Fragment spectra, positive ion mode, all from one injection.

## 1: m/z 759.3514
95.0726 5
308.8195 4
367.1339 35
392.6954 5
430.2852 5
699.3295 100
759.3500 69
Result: Best ion formula, uncertain: C38H56NaO14+. Class: Steroids and steroid derivatives. Confidence 0.82. Observed at 168 s.
Candidates for C38H56O14 [M+Na]+, with the chance of each: CC(=O)OC(C)(C)C=CC(=O)C(C)(O)C1C(O)CC2(C)C3CC=C4C(CC(OC5OC(CO)C(O)C(O)C5O)C(=O)C4(C)C)C3(CO)C(=O)CC12C: 0.16; something else: 0.84
Peak formulas, by exact mass: 367.1339 = C16H24NaO8+; 699.3295 = C36H52NaO12+ (loss of C2H4O2); 759.3500 = C38H56NaO14+ precursor

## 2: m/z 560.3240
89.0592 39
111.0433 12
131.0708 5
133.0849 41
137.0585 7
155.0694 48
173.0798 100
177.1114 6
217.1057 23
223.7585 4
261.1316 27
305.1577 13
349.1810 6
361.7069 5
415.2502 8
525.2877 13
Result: [M+NH4]+ of C24H46O13; a weak lead is O=C(O)CCCCC(=O)OCCOCCOCCOCCOCCOCCOCCOCCOCCO or something close to it. Confidence 0.51. Observed at 164 s.
Candidates for C24H46O13 [M+NH4]+, with the chance of each: O=C(O)CCCCC(=O)OCCOCCOCCOCCOCCOCCOCCOCCOCCO: 0.41; something else: 0.59
Peak formulas, by exact mass: 89.0592 = C4H9O2+; 111.0433 = C6H7O2+; 133.0849 = C6H13O3+; 137.0585 = C8H9O2+; 155.0694 = C8H11O3+; 173.0798 = C8H13O4+; 177.1114 = C8H17O4+; 217.1057 = C10H17O5+; 261.1316 = C12H21O6+; 305.1577 = C14H25O7+; 415.2502 = C18H39O10+ (loss of C6H11NO3); 525.2877 = C24H45O12+ (loss of H2O + NH3)

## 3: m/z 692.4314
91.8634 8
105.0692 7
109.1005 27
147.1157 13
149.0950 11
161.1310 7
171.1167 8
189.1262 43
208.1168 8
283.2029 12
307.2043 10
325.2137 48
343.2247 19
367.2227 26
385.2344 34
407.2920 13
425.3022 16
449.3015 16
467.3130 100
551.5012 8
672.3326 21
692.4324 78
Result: Likely formula C38H58O10 ([M+NH4]+, ion C38H62NO10+). Confidence 0.90. Observed at 247 s.
Peak formulas, by exact mass: 105.0692 = C8H9+; 109.1005 = C8H13+; 147.1157 = C11H15+; 149.0950 = C10H13O+; 161.1310 = C12H17+; 171.1167 = C13H15+; 189.1262 = C13H17O+; 208.1168 = C8H18NO5+; 283.2029 = C20H27O+; 307.2043 = C22H27O+; 325.2137 = C22H29O2+; 343.2247 = C22H31O3+; 367.2227 = C24H31O3+; 385.2344 = C24H33O4+; 407.2920 = C28H39O2+; 425.3022 = C28H41O3+; 467.3130 = C30H43O4+; 692.4324 = C38H62NO10+ precursor

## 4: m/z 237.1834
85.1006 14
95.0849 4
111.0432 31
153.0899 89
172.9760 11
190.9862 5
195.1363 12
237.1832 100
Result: Likely CCCCCCc1c(O)cc(CCC)cc1O (C15H24O2, [M+H]+). Class: Benzene and substituted derivatives. Confidence 0.90. Observed at 297 s.
Candidates for C15H24O2 [M+H]+, with the chance of each: CCCCCCc1c(O)cc(CCC)cc1O: 0.90; something else: 0.10
Peak formulas, by exact mass: 85.1006 = C6H13+ (loss of C9H12O2); 95.0849 = C7H11+ (loss of C8H14O2); 111.0432 = C6H7O2+ (loss of C9H18); 153.0899 = C9H13O2+ (loss of C6H12); 195.1363 = C12H19O2+ (loss of C3H6); 237.1832 = C15H25O2+ precursor

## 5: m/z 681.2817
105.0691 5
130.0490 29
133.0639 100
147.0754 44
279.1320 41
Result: Small ions: 147.0754 C5H11N2O3+, 130.0490 C5H8NO3+, 105.0691 C8H9+. Ranked ion formulas (unconfirmed): C32H45N2O14+, score 0.41. Observed at 78 s.

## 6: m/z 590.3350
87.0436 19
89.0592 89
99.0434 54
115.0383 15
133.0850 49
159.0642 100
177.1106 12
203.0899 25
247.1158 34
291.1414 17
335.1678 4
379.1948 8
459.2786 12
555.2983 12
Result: Mass differences fit H2O + NH3 to 555.2983. Small ions: 159.0642 C7H11O4+, 133.0850 C6H13O3+, 115.0383 C5H7O3+, 99.0434 C5H7O2+, 89.0592 C4H9O2+, 87.0436 C4H7O2+. Commonly read as 133.0850 (polyethylene glycol unit), 89.0592 (polyethylene glycol unit), though other structures fit. Observed at 158 s.

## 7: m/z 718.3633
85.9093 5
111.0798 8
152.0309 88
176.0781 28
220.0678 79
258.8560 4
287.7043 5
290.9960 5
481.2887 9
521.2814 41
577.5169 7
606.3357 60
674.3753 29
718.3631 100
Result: Mass differences fit CO2 to 674.3753. Small ions: 111.0798 C7H11O+. Ranked ion formulas (unconfirmed): C38H53N3NaO9+, score 0.20. Observed at 216 s.

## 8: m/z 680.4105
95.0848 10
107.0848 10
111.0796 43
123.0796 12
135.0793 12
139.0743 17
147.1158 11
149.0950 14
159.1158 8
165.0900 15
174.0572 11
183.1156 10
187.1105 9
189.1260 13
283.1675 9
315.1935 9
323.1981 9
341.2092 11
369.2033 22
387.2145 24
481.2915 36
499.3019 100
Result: Small ions: 159.1158 C12H15+, 149.0950 C10H13O+, 147.1158 C11H15+, 135.0793 C9H11O+, 123.0796 C8H11O+, 111.0796 C7H11O+, 107.0848 C8H11+, 95.0848 C7H11+. Ranked ion formulas (unconfirmed): C40H58NO8+, score 0.43; C33H63NO11P+, score 0.28. Observed at 200 s.

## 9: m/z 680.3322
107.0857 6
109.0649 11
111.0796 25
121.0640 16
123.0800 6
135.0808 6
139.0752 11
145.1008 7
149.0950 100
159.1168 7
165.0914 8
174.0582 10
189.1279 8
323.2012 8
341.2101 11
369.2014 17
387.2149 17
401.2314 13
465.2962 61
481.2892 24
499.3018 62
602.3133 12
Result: Small ions: 149.0950 C10H13O+, 145.1008 C11H13+, 123.0800 C8H11O+, 121.0640 C8H9O+, 111.0796 C7H11O+. Observed at 209 s.

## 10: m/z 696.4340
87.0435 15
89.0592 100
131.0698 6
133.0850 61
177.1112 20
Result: Likely HO-PEG15-OH, OCCOCCOCCOCCOCCOCCOCCOCCOCCOCCOCCOCCOCCOCCOCCO (C30H62O16, [M+NH4]+). Confidence 0.89. Observed at 155 s.
Candidates for C30H62O16 [M+NH4]+, with the chance of each: HO-PEG15-OH, OCCOCCOCCOCCOCCOCCOCCOCCOCCOCCOCCOCCOCCOCCOCCO: 0.89; something else: 0.11
Peak formulas, by exact mass: 87.0435 = C4H7O2+; 89.0592 = C4H9O2+; 131.0698 = C6H11O3+; 133.0850 = C6H13O3+; 177.1112 = C8H17O4+

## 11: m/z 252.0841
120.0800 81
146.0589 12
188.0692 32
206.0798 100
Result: Likely n-carboxyacetyl-d-phenylalanine, O=C(O)CC(=O)NC(Cc1ccccc1)C(=O)O (C12H13NO5, [M+H]+). Confidence 0.75. Observed at 122 s.
Candidates for C12H13NO5 [M+H]+, with the chance of each: n-carboxyacetyl-d-phenylalanine, O=C(O)CC(=O)NC(Cc1ccccc1)C(=O)O: 0.75; something else: 0.25
Peak formulas, by exact mass: 120.0800 = C8H10N+ phenylalanine immonium; 146.0589 = C9H8NO+ (loss of C3H6O4); 188.0692 = C11H10NO2+ (loss of CH2O2 + H2O); 206.0798 = C11H12NO3+ (loss of CH2O2)

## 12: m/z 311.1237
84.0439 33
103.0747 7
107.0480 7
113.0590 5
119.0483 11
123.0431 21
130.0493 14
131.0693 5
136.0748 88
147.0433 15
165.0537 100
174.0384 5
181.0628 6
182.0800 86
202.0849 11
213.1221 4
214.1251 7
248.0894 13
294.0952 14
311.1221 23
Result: Likely Glutamyltyrosine, NC(CCC(=O)NC(Cc1ccc(O)cc1)C(=O)O)C(=O)O (C14H18N2O6, [M+H]+). Class: Carboxylic acids and derivatives. Confidence 0.88. Observed at 35 s.
Candidates for C14H18N2O6 [M+H]+, with the chance of each: Glutamyltyrosine, NC(CCC(=O)NC(Cc1ccc(O)cc1)C(=O)O)C(=O)O: 0.88; something else: 0.12
Peak formulas, by exact mass: 84.0439 = C4H6NO+; 103.0747 = C5H11O2+; 107.0480 = C7H7O+ hydroxybenzyl; 113.0590 = C6H9O2+ (loss of C8H10N2O4); 119.0483 = C8H7O+ (loss of C6H12N2O5); 123.0431 = C7H7O2+ (loss of C7H12N2O4); 130.0493 = C5H8NO3+ (loss of C9H11NO3); 131.0693 = C6H11O3+ (loss of C8H8N2O3); 136.0748 = C8H10NO+ tyrosine immonium; 147.0433 = C9H7O2+ (loss of C5H12N2O4); 165.0537 = C9H9O3+ (loss of C5H10N2O3); 174.0384 = C6H8NO5+ (loss of C8H11NO); 181.0628 = C13H9O+ (loss of CH10N2O5); 182.0800 = C9H12NO3+ (loss of C5H7NO3); 202.0849 = C12H12NO2+ (loss of C2H7NO4); 213.1221 = C10H17N2O3+ (loss of C4H2O3); 248.0894 = C13H14NO4+ (loss of CH5NO2); 294.0952 = C14H16NO6+ (loss of NH3); 311.1221 = C14H19N2O6+ precursor

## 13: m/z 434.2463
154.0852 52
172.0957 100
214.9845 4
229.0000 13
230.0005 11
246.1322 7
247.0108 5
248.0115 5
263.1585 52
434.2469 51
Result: Small ions: 172.0957 C8H14NO3+, 154.0852 C8H12NO2+. Observed at 39 s.

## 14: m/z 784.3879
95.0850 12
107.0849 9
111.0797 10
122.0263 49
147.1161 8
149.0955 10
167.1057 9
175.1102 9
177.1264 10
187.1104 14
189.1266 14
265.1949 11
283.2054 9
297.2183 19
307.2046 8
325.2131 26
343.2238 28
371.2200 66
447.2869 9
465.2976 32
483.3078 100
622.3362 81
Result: Likely formula C39H61NO13S ([M+H]+, ion C39H62NO13S+). Confidence 0.75. Observed at 191 s.
Peak formulas, by exact mass: 95.0850 = C7H11+; 107.0849 = C8H11+; 111.0797 = C7H11O+; 122.0263 = C3H8NO2S+; 147.1161 = C11H15+; 149.0955 = C10H13O+; 167.1057 = C10H15O2+; 175.1102 = C12H15O+; 177.1264 = C12H17O+; 187.1104 = C13H15O+; 189.1266 = C13H17O+; 297.2183 = C21H29O+; 307.2046 = C22H27O+; 325.2131 = C22H29O2+; 343.2238 = C22H31O3+; 371.2200 = C23H31O4+; 447.2869 = C30H39O3+; 465.2976 = C30H41O4+; 483.3078 = C30H43O5+; 622.3362 = C33H52NO8S+ (loss of C6H10O5)

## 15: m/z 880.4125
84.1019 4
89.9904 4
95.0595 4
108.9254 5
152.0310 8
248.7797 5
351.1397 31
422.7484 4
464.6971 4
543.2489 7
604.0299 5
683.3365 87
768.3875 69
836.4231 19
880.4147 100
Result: Mass differences fit CO2 to 836.4231. Small ions: 95.0595 C5H7N2+. Observed at 193 s.

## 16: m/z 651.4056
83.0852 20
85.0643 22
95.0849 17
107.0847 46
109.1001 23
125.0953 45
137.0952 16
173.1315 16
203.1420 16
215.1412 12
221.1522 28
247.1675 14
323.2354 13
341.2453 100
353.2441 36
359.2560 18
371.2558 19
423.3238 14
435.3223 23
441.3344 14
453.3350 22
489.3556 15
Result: Likely formula C36H58O10 ([M+H]+, ion C36H59O10+). Confidence 0.83. Observed at 226 s.
Peak formulas, by exact mass: 83.0852 = C6H11+; 85.0643 = C5H9O+; 95.0849 = C7H11+; 107.0847 = C8H11+; 109.1001 = C8H13+; 125.0953 = C8H13O+; 137.0952 = C9H13O+; 173.1315 = C13H17+; 203.1420 = C14H19O+; 215.1412 = C15H19O+; 221.1522 = C14H21O2+; 247.1675 = C16H23O2+; 323.2354 = C23H31O+; 341.2453 = C23H33O2+; 353.2441 = C24H33O2+; 359.2560 = C23H35O3+; 371.2558 = C24H35O3+; 423.3238 = C29H43O2+; 441.3344 = C29H45O3+; 453.3350 = C30H45O3+ (loss of C6H14O7); 489.3556 = C30H49O5+ (loss of C6H10O5)

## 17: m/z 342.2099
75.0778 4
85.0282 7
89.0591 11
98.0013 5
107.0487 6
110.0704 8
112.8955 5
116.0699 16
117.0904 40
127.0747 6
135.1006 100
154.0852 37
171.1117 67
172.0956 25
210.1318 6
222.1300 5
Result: Small ions: 172.0956 C8H14NO3+, 171.1117 C8H15N2O2+, 154.0852 C8H12NO2+, 135.1006 C6H15O3+, 127.0747 C7H11O2+, 117.0904 C6H13O2+, 116.0699 C5H10NO2+, 110.0704 C5H8N3+, 107.0487 C7H7O+, 89.0591 C4H9O2+, 85.0282 C4H5O2+. Observed at 36 s.

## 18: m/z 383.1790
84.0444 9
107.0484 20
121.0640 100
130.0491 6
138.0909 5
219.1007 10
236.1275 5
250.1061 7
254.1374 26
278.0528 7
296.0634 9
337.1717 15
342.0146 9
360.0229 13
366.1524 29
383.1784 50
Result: Likely formula C18H26N2O7 ([M+H]+, ion C18H27N2O7+). Class: Carboxylic acids and derivatives. Confidence 0.85. Observed at 109 s.
Peak formulas, by exact mass: 84.0444 = C4H6NO+; 107.0484 = C7H7O+; 121.0640 = C8H9O+; 130.0491 = C5H8NO3+; 138.0909 = C8H12NO+; 219.1007 = C13H15O3+ (loss of C5H12N2O4); 236.1275 = C13H18NO3+ (loss of C5H9NO4); 250.1061 = C13H16NO4+ (loss of C5H11NO3); 254.1374 = C13H20NO4+ (loss of C5H7NO3); 366.1524 = C18H24NO7+ (loss of NH3); 383.1784 = C18H27N2O7+ precursor

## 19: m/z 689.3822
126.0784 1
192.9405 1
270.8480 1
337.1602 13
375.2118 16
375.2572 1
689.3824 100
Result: Best ion formula, uncertain: C36H58NaO11+. Confidence 0.85. Observed at 159 s.
Peak formulas, by exact mass: 337.1602 = C16H26NaO6+; 375.2118 = C20H32NaO5+; 689.3824 = C36H58NaO11+ precursor

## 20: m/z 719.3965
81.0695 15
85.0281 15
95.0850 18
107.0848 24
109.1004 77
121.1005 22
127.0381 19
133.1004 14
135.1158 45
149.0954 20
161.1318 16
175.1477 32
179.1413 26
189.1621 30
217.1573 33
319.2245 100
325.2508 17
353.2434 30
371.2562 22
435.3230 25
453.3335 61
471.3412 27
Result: Best ion formula, uncertain: C39H59O12+. Another ion of the same compound would help confirm this. Confidence 0.90. Observed at 252 s.
Peak formulas, by exact mass: 81.0695 = C6H9+; 85.0281 = C4H5O2+; 95.0850 = C7H11+; 107.0848 = C8H11+; 109.1004 = C8H13+; 121.1005 = C9H13+; 127.0381 = C6H7O3+; 133.1004 = C10H13+; 135.1158 = C10H15+; 149.0954 = C10H13O+; 161.1318 = C12H17+; 175.1477 = C13H19+; 179.1413 = C12H19O+; 189.1621 = C14H21+; 217.1573 = C15H21O+; 319.2245 = C20H31O3+; 325.2508 = C23H33O+; 371.2562 = C24H35O3+; 435.3230 = C30H43O2+; 453.3335 = C30H45O3+

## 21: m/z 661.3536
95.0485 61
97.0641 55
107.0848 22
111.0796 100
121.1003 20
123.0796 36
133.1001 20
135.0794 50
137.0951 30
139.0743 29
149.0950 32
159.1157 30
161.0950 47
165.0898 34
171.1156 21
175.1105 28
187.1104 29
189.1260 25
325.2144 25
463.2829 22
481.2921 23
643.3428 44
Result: Likely formula C36H52O11 ([M+H]+, ion C36H53O11+). Class: Steroids and steroid derivatives. Confidence 0.72. Observed at 205 s.
Peak formulas, by exact mass: 95.0485 = C6H7O+; 97.0641 = C6H9O+; 107.0848 = C8H11+; 111.0796 = C7H11O+; 121.1003 = C9H13+; 123.0796 = C8H11O+; 133.1001 = C10H13+; 135.0794 = C9H11O+; 137.0951 = C9H13O+; 139.0743 = C8H11O2+; 149.0950 = C10H13O+; 159.1157 = C12H15+; 161.0950 = C11H13O+; 165.0898 = C10H13O2+; 171.1156 = C13H15+; 175.1105 = C12H15O+; 187.1104 = C13H15O+; 189.1260 = C13H17O+; 325.2144 = C22H29O2+; 463.2829 = C30H39O4+ (loss of C6H14O7); 481.2921 = C30H41O5+ (loss of C6H12O6); 643.3428 = C36H51O10+ (loss of H2O)

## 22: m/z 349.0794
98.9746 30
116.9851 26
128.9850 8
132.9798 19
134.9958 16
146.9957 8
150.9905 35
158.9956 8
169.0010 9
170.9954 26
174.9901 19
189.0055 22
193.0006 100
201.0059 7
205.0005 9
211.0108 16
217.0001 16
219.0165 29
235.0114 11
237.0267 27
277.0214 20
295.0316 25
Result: Ranked ion formulas (unconfirmed): C15H19NaO6P+, score 0.12. Observed at 109 s.

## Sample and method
Species: Cucumis melo
MS platform: Q Exactive
This injection: treatment: fengycin; material: seed radicle
Study: Bacterized roots 3 (missing samples)
Keywords: roots, non-targeted metabolomics, roote-microbe-interaction
MassIVE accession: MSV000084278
